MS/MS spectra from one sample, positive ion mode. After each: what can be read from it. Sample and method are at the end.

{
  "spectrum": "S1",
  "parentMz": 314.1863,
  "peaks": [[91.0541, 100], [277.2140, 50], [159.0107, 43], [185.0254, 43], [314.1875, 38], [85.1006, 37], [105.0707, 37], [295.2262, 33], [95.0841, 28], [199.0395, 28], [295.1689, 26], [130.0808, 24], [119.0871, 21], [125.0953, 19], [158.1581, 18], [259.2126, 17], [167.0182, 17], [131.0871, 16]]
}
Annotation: Best ion formula, uncertain: C18H24N3O2+. Observed at 5.1 min.

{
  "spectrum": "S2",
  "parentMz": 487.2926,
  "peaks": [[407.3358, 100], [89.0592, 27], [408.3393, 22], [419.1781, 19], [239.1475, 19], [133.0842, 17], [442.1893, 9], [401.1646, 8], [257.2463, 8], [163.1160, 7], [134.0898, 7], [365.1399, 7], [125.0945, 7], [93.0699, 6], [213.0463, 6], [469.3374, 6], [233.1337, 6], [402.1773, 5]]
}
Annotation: Best ion formula, uncertain: C22H47O9S+. Observed at 5.7 min.
Peak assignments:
- 89.0592 C4H9O2+
- 93.0699 C7H9+
- 163.1160 C8H19OS+
- 233.1337 C18H17+
- 257.2463 C16H33O2+
- 407.3358 C22H47O6+ loss of SO3
Candidates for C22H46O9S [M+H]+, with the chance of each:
- C12-alkyl-5-ethoxy-sulfate, CCCCCCCCCCCCOCCOCCOCCOCCOCCOS(=O)(=O)O 45%
- not listed 55%

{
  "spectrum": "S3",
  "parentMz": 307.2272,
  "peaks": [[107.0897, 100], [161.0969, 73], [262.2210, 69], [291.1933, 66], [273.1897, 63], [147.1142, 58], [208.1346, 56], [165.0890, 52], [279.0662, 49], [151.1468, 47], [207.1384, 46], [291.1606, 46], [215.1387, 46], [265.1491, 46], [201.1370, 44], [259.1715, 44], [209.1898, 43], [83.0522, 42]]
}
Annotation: Best ion formula, uncertain: C19H31O3+. Some main peaks are unassigned, so the spectrum may be mixed. Observed at 5.3 min.

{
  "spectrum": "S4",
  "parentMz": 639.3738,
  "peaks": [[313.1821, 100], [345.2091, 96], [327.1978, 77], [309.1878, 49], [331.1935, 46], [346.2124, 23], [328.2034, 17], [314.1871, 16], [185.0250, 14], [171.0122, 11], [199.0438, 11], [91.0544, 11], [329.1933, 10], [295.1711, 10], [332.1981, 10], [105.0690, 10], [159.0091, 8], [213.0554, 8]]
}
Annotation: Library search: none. No confident formula. Low-mass fragments fit 91.0544 C7H7+. Observed at 5.4 min.

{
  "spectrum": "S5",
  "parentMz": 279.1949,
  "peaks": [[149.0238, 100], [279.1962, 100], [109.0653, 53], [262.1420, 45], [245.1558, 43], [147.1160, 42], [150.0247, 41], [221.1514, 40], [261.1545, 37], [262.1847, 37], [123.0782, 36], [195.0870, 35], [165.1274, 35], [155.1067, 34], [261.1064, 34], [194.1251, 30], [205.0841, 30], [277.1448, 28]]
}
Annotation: Best ion formula, uncertain: C17H27O3+. Observed at 4.0 min.

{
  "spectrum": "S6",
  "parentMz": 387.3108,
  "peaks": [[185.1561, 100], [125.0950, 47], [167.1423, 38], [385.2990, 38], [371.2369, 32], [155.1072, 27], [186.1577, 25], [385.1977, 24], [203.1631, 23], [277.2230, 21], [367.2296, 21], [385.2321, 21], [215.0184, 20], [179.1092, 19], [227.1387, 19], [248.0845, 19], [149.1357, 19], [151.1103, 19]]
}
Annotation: Best ion formula, uncertain: C22H43O5+. Some main peaks are unassigned, so the spectrum may be mixed. Observed at 4.8 min.

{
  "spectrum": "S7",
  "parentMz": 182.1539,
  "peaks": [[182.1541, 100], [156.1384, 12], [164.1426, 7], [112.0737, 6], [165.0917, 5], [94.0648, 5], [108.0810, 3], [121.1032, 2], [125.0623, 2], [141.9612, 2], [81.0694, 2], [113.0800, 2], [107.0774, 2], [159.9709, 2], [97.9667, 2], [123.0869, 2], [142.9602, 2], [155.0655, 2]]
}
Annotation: Ion C11H20NO+, likely [M+H]+ of C11H19NO; structure open. Observed at 5.2 min.

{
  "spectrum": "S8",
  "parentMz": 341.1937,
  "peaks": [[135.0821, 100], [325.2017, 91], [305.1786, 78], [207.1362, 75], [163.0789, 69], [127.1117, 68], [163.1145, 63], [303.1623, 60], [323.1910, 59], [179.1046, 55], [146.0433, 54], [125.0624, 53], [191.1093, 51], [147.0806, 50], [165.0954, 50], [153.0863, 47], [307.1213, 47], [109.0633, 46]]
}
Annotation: Best ion formula, uncertain: C18H29O6+. A better scan would help confirm this. Some main peaks are unassigned, so the spectrum may be mixed. Observed at 4.3 min.

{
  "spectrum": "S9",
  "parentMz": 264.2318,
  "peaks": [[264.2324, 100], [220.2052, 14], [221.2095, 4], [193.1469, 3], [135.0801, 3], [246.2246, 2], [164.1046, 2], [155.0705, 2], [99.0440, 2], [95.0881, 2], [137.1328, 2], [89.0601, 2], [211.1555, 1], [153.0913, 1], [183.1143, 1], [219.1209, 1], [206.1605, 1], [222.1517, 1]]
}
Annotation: Best ion formula, uncertain: C17H30NO+. Observed at 5.3 min.
Peak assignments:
- 135.0801 C9H11O+
- 137.1328 C10H17+
- 193.1469 C12H19NO+•
- 220.2052 C15H26N+ loss of C2H4O
- 264.2324 C17H30NO+ precursor

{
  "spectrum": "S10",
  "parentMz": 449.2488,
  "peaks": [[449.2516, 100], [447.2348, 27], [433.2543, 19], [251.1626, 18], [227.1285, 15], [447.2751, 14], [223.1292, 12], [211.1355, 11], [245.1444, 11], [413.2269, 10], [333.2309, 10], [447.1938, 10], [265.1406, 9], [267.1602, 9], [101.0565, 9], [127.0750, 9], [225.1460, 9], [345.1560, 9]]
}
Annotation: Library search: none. No confident formula. Neutral losses: 2 H2O to 413.2269. Observed at 4.2 min.

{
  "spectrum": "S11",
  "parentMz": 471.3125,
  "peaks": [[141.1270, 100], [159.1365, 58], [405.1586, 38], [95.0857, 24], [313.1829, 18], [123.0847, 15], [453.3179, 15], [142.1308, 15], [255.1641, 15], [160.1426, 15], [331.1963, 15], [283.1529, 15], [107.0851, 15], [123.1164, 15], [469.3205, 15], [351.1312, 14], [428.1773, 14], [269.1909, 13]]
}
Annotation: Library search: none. No confident formula. Low-mass fragments fit 123.1164 C9H15+, 107.0851 C8H11+, 95.0857 C7H11+. Observed at 5.3 min.

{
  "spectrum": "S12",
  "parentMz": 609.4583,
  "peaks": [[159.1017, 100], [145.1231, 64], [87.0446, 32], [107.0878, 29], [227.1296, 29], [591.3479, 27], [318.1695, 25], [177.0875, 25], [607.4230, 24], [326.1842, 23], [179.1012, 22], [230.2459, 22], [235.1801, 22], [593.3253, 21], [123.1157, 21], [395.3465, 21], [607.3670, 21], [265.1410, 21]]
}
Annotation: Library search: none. No confident formula. Low-mass fragments fit 145.1231 C8H17O2+, 87.0446 C4H7O2+. Observed at 5.7 min.

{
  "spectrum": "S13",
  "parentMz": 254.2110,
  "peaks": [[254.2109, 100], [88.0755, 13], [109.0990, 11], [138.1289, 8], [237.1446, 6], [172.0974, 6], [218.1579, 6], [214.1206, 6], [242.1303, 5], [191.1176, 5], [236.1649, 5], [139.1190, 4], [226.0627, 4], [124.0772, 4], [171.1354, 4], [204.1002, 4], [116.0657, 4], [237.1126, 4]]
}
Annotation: Ion formula C15H28NO2+; adduct and structure open. A better scan would help confirm this. Observed at 4.5 min.

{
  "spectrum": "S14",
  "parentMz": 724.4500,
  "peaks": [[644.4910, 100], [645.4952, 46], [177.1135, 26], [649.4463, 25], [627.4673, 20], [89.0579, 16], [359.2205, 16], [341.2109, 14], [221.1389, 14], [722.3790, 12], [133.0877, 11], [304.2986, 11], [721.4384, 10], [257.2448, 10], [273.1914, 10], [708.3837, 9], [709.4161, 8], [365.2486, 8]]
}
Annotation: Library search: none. No confident formula. Neutral losses: SO3 to 644.4910. Observed at 6.1 min.

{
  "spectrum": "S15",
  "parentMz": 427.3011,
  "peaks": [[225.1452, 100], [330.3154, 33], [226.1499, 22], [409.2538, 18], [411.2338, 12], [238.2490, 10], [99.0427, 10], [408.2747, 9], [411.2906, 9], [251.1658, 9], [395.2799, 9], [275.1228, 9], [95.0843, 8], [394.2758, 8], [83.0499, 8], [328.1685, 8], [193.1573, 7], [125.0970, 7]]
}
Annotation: Ion C22H44NaO6+, likely [2M+Na]+ of C11H22O3; structure open. Another ion of the same compound would help confirm this. Observed at 4.8 min.
Peak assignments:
- 83.0499 C5H7O+
- 99.0427 C3H8NaO2+
- 125.0970 C8H13O+
- 193.1573 C11H22NaO+
- 225.1452 C11H22NaO3+

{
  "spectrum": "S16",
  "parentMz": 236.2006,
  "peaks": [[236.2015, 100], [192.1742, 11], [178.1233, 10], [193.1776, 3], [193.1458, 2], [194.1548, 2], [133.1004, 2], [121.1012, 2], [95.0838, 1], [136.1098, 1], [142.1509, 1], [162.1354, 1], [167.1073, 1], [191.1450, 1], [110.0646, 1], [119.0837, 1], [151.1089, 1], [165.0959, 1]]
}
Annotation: Ion C15H26NO+, likely [M+H]+ of C15H25NO; structure open. Observed at 4.7 min.
Peak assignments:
- 121.1012 C9H13+
- 133.1004 C10H13+
- 178.1233 C11H16NO+ loss of C4H10
- 192.1742 C13H22N+ loss of C2H4O
- 193.1458 C12H19NO+•
- 194.1548 C12H20NO+ loss of C3H6
- 236.2015 C15H26NO+ precursor

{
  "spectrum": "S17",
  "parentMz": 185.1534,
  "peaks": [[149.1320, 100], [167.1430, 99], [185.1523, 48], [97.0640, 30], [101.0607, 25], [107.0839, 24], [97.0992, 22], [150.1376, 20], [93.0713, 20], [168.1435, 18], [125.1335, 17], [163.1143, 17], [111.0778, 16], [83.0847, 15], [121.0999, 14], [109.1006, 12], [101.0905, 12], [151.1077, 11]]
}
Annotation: [M+H]+ of C11H20O2; a weak lead is gamma-Undecalactone, CCCCCCCC1CCC(=O)O1 or something close to it. Likely class: Lactones. Observed at 5.8 min.
Peak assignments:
- 83.0847 C6H11+
- 97.0640 C6H9O+ loss of C5H12O
- 101.0607 C5H9O2+ loss of C6H12
- 109.1006 C8H13+ loss of C3H8O2
- 125.1335 C9H17+ loss of C2H4O2
- 149.1320 C11H17+ loss of 2 H2O
- 167.1430 C11H19O+ loss of H2O
- 185.1523 C11H21O2+ precursor
Candidates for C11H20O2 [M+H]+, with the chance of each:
- gamma-Undecalactone, CCCCCCCC1CCC(=O)O1 19%
- delta-Undecalactone, CCCCCCC1CCCC(=O)O1 13%
- CCCCCCC1(C)CCC(=O)O1 6%
- 7-pentyloxepan-2-one, CCCCCC1CCCCC(=O)O1 4%
- 9-Methyldecano-4-lactone, CC(C)CCCCC1CCC(=O)O1 4%
- not listed 54%

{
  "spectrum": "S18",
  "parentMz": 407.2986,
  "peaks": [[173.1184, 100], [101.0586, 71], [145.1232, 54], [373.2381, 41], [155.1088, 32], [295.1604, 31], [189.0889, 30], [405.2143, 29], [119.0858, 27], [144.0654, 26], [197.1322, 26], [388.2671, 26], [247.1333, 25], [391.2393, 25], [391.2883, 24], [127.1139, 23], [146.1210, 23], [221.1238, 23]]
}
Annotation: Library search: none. No confident formula. Low-mass fragments fit 145.1232 C8H17O2+, 144.0654 C6H10NO3+, 119.0858 C9H11+. Observed at 5.1 min.

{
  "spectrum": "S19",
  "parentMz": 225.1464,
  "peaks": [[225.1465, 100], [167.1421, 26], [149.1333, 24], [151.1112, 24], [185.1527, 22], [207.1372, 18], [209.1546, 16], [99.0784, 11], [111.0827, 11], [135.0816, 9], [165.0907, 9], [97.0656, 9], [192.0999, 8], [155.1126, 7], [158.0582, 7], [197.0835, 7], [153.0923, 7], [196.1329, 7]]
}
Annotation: Ion formula C11H22NaO3+; adduct and structure open. Another ion of the same compound would help confirm this. Observed at 4.8 min.

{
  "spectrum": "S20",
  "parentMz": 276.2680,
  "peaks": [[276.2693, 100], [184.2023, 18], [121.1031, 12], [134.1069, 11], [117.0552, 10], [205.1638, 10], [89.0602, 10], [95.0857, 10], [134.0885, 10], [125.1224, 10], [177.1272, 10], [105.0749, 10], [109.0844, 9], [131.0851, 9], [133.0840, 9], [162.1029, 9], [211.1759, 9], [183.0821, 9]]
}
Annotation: Best ion formula, uncertain: C19H34N+. A better scan would help confirm this. Observed at 5.8 min.

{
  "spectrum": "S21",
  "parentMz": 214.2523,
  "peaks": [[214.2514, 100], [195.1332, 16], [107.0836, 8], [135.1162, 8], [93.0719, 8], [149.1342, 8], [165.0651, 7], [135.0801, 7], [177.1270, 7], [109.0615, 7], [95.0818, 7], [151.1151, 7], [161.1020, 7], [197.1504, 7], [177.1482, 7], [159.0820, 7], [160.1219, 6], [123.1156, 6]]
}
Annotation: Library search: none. No confident formula. Observed at 5.6 min.

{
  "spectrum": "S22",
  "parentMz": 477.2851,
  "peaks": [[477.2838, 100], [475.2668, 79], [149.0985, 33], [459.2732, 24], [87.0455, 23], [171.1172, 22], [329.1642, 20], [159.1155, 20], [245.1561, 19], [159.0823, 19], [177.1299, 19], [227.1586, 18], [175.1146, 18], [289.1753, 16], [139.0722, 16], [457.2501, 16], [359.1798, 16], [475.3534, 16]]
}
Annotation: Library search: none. No confident formula. Neutral losses: H2O to 459.2732. Low-mass fragments fit 171.1172 C13H15+. Observed at 4.9 min.

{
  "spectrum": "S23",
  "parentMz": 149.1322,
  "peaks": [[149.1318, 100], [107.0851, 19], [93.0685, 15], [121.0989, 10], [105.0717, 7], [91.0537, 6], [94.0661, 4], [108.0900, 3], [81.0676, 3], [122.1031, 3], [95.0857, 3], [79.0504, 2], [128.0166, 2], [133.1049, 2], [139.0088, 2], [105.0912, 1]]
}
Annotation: Ion formula C11H17+; adduct and structure open. A better scan would help confirm this. Observed at 4.8 min.

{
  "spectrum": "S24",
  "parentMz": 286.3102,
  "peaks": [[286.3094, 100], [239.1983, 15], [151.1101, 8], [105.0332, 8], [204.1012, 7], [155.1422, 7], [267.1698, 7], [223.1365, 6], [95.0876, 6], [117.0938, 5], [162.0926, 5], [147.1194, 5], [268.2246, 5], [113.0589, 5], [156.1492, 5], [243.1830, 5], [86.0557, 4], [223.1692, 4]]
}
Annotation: Best ion formula, uncertain: C18H40NO+. Observed at 6.0 min.

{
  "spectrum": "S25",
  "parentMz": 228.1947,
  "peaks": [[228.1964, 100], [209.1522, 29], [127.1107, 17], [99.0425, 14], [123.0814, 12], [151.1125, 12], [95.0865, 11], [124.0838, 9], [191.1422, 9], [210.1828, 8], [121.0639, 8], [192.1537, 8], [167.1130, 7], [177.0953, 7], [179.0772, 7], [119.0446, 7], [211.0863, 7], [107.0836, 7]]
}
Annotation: Best ion formula, uncertain: C13H26NO2+. A better scan would help confirm this. Observed at 4.2 min.

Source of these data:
Listed for the study as a whole: Homo sapiens, environmental samples
Instrument: maXis
Preparation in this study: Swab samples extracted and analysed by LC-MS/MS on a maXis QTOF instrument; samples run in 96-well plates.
Material: house floor surface
Title: Amazon skin and environmental samples
MassIVE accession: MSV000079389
